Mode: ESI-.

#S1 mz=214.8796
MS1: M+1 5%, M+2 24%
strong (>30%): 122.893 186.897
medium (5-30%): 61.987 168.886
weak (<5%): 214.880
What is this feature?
Likely inorganic or metal-containing ion. Estimated probability 0.80. tR 14.0 min. Energy setting: 30.

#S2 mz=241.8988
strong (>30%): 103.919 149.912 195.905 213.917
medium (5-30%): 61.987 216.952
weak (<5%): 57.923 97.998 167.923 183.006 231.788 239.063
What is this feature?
Likely inorganic or metal-containing ion. Estimated probability 0.80. tR 14.0 min. Energy setting: 30.

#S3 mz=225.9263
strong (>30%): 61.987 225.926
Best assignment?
Likely inorganic or metal-containing ion. Estimated probability 0.65. tR 14.0 min. Energy setting: 30.

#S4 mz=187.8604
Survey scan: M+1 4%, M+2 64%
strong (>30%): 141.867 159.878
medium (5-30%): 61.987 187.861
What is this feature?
Likely inorganic or metal-containing ion. Estimated probability 0.80. tR 14.0 min. Energy setting: 30.

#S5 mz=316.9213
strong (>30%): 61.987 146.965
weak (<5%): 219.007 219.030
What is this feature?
Probably not a sample metabolite as such: salt cluster ion, N4O12Na3-. Estimated probability 0.92. tR 14.0 min. Energy setting: 30.

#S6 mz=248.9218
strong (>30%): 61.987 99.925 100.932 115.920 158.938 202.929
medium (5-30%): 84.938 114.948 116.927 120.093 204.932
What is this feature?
Likely inorganic or metal-containing ion. Estimated probability 0.80. tR 14.0 min. Energy setting: 30.

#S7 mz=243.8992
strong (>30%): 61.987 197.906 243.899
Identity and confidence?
Likely inorganic or metal-containing ion. A better scan would help confirm this. Estimated probability 0.78. tR 14.0 min. Energy setting: 30.

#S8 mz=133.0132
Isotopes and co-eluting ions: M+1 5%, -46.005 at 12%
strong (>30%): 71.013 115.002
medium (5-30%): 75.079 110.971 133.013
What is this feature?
Ion formula probably C4H5O5-. Estimated probability 0.52. tR 14.0 min. Energy setting: 30.
Assigned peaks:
  71.013 = C3H3O2- (loss of CH2O3)
  115.002 = C4H3O4- (loss of H2O)
  133.013 = C4H5O5- precursor

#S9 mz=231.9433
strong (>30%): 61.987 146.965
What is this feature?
Likely inorganic or metal-containing ion. Estimated probability 0.80. tR 14.0 min. Energy setting: 30.

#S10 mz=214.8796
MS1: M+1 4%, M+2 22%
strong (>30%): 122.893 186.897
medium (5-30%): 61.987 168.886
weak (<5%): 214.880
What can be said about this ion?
Likely inorganic or metal-containing ion. Estimated probability 0.80. tR 14.0 min. Energy setting: 30.

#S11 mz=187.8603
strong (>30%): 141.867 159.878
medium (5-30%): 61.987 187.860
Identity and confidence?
Likely inorganic or metal-containing ion. Estimated probability 0.80. tR 14.0 min. Energy setting: 30.

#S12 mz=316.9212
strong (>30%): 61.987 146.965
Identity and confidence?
Likely inorganic or metal-containing ion. Estimated probability 0.65. tR 14.0 min. Energy setting: 30.

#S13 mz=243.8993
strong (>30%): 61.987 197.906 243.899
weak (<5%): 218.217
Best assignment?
Likely inorganic or metal-containing ion. A better scan would help confirm this. Estimated probability 0.78. tR 14.1 min. Energy setting: 30.

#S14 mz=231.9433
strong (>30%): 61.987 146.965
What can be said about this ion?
Probably not a sample metabolite as such: salt cluster ion, N3O9Na2-. Estimated probability 0.97. tR 14.1 min. Energy setting: 30.

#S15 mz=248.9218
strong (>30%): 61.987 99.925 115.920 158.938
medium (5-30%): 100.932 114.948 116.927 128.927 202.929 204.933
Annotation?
Likely inorganic or metal-containing ion. Estimated probability 0.80. tR 14.1 min. Energy setting: 30.

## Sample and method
Sample origin: Arabidopsis thaliana
Mass spectrometer: Thermo Q Exactive HF hybrid Orbitrap
Method: HILIC amide, negative mode
Material: plant tissue
Dataset: Arabidopsis Nit1 knockout metabolomics
Accession: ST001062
